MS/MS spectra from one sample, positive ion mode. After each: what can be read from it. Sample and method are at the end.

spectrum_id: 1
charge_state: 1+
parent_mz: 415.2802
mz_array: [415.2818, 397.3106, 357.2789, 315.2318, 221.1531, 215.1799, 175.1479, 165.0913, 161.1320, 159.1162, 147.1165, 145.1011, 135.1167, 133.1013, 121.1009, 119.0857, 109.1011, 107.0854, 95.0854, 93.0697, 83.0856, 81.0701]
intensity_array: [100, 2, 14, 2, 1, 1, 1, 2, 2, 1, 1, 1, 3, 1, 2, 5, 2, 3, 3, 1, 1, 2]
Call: [M+Na]+ of C24H40O4; probably ChenoDeoxyCholic acid, CC(CCC(=O)O)C1CCC2C3C(O)CC4CC(O)CCC4(C)C3CCC12C or a near isomer. Class: Steroids and steroid derivatives. tR 5.7 min.
Ranked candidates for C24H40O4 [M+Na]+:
  Deoxycholic acid, CC(CCC(=O)O)C1CCC2C3CCC4CC(O)CCC4(C)C3CC(O)C12C 0.30
  CC(CCC(=O)O)C1CCC2C3CCC4CC(O)CCC4(C)C3C(O)CC12C 0.07
  ChenoDeoxyCholic acid, CC(CCC(=O)O)C1CCC2C3C(O)CC4CC(O)CCC4(C)C3CCC12C 0.07
  none of these 0.56
Peaks:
  81.0701 = C6H9+
  83.0856 = C6H11+
  93.0697 = C7H9+
  95.0854 = C7H11+
  107.0854 = C8H11+
  109.1011 = C8H13+
  119.0857 = C9H11+
  121.1009 = C9H13+
  133.1013 = C10H13+
  135.1167 = C10H15+
  145.1011 = C11H13+
  147.1165 = C11H15+
  159.1162 = C12H15+
  161.1320 = C12H17+
  165.0913 = C10H13O2+
  175.1479 = C13H19+
  215.1799 = C16H23+
  221.1531 = C14H21O2+
  315.2318 = C21H31O2+
  357.2789 = C24H37O2+
  415.2818 = precursor

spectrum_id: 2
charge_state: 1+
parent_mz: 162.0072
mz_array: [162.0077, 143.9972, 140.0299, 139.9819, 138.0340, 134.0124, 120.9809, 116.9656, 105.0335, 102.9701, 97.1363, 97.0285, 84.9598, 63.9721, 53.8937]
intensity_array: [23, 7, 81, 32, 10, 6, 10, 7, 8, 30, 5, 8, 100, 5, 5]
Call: Reads as inorganic or metal-containing ion. tR 5.7 min.

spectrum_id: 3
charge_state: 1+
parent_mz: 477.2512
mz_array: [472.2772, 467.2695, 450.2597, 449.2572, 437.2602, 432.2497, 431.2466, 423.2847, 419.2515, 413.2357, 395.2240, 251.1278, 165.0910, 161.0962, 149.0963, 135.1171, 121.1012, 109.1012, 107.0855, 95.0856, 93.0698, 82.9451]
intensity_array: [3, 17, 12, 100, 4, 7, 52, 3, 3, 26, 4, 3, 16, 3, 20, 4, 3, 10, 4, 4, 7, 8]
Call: Losses from the precursor: CO to 449.2572, CH2O2 to 431.2466, CH2O2 + H2O to 413.2357. Fragments with one fitting formula: 149.0963 C10H13O+, 109.1012 C8H13+, 93.0698 C7H9+. Ranked ion formulas (unconfirmed): C32H33N2O2+, score 0.18. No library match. tR 5.7 min.

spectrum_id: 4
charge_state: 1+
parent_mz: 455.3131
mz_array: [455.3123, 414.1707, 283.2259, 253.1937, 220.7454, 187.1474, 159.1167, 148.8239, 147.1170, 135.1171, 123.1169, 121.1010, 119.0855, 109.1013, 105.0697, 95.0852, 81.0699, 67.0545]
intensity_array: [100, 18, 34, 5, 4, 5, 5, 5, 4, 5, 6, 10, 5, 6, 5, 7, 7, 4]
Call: Best ion formula, uncertain: C27H44NaO4+. This scan alone may not settle the call. tR 5.6 min.
Peaks:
  67.0545 = C5H7+
  81.0699 = C6H9+
  95.0852 = C7H11+
  105.0697 = C8H9+
  109.1013 = C8H13+
  119.0855 = C9H11+
  121.1010 = C9H13+
  123.1169 = C9H15+
  135.1171 = C10H15+
  147.1170 = C11H15+
  159.1167 = C12H15+
  187.1474 = C14H19+
  455.3123 = precursor

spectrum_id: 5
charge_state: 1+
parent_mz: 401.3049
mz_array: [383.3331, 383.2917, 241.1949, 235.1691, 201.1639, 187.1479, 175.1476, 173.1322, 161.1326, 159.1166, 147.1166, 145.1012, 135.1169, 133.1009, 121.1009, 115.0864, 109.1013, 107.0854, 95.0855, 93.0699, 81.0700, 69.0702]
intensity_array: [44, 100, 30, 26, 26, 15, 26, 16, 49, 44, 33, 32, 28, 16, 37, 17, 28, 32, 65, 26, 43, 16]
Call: Composition C26H41O3+; not identified further. tR 5.7 min.
Ranked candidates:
  Inecalcitol, CC(CC#CC(C)(C)O)C1CCC2C(=CC=C3CC(O)CC(O)C3)CCCC21C as [M+H]+ 0.11
  Dihomoavicholic acid, CC(CCCCC(=O)O)C1C(O)CC2C3C(O)CC4CC(O)CCC4(C)C3CCC21C as [M+H-2H2O]+ 0.06
  CC(CCCCC(=O)O)C1CCC2C3C(O)C(O)C4CC(O)CCC4(C)C3CCC12C as [M+H-2H2O]+ 0.05
  none of these 0.78
Peaks:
  69.0702 = C5H9+
  81.0700 = C6H9+
  93.0699 = C7H9+
  95.0855 = C7H11+
  107.0854 = C8H11+
  109.1013 = C8H13+
  121.1009 = C9H13+
  133.1009 = C10H13+
  135.1169 = C10H15+
  145.1012 = C11H13+
  147.1166 = C11H15+
  159.1166 = C12H15+
  161.1326 = C12H17+
  173.1322 = C13H17+
  175.1476 = C13H19+
  187.1479 = C14H19+
  201.1639 = C15H21+
  235.1691 = C15H23O2+
  241.1949 = C18H25+

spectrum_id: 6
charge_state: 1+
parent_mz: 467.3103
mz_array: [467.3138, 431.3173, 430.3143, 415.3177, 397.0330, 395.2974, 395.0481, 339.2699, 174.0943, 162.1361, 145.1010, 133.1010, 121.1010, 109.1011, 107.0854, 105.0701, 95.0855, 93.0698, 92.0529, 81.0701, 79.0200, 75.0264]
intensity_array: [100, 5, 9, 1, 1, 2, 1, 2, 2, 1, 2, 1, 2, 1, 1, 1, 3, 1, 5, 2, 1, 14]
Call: Best ion formula, uncertain: C28H44NaO4+. Another ion of the same compound would help confirm this. tR 5.6 min.

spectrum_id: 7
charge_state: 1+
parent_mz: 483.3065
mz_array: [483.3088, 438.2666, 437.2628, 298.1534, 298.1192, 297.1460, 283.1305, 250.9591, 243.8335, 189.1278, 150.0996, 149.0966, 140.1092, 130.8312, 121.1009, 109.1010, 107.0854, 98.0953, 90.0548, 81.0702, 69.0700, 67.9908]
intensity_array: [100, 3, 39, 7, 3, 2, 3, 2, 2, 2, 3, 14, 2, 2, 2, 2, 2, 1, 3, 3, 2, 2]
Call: Best ion formula, uncertain: C28H44NaO5+. Another ion of the same compound would help confirm this. tR 5.7 min.

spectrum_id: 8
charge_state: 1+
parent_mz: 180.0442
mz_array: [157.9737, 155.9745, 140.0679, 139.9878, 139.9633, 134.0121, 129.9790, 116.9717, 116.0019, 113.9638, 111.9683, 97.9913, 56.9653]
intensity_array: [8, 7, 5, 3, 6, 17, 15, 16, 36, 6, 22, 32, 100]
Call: Probably not a sample metabolite as such: calcium adduct ion, CaC6H10N3O+. tR 5.6 min.

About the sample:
Organism: Rattus norvegicus
Mass spectrometer: maXis
Material: feces
Method: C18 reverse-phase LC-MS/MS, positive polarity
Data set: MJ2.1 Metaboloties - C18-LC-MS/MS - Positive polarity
Tags: MJ2.1 metabolites
Accession: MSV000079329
